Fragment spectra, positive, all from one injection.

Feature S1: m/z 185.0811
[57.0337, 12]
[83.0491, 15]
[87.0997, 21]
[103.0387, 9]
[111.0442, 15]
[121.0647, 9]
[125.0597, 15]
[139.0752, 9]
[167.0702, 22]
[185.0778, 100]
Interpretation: Mass differences fit H2O to 167.0702, CH2O2 to 139.0752, C2H4O2 to 125.0597, CH2O2 + H2O to 121.0647. Low-mass fragments fit 125.0597 C7H9O2+, 121.0647 C8H9O+, 111.0442 C6H7O2+, 103.0387 C4H7O3+, 83.0491 C5H7O+, 57.0337 C3H5O+. It comes off at 1.8 min.

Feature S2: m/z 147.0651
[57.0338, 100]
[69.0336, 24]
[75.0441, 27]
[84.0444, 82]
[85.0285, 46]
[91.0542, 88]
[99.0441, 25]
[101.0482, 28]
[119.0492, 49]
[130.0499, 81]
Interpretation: The ion is C6H11O4+. It comes off at 1.8 min.

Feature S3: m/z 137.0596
[57.0702, 5]
[67.0543, 8] <C5H7+ (C3H2O2 lost)>
[79.0542, 14] <C6H7+ (C2H2O2 lost)>
[81.0699, 75] <C6H9+ (C2O2 lost)>
[91.0542, 22] <C7H7+ (CH2O2 lost)>
[95.0490, 13] <C6H7O+ (C2H2O lost)>
[95.0855, 47]
[109.0648, 31] <C7H9O+ (CO lost)>
[119.0491, 13] <C8H7O+ (H2O lost)>
[137.0598, 100] <precursor>
Interpretation: C8H9O2+; most likely C8H8O2 as [M+H]+. No structure assigned. It comes off at 1.8 min.

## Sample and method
Organism or sample type: Homo sapiens
Method: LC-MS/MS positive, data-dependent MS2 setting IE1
Material: breast milk
Dataset: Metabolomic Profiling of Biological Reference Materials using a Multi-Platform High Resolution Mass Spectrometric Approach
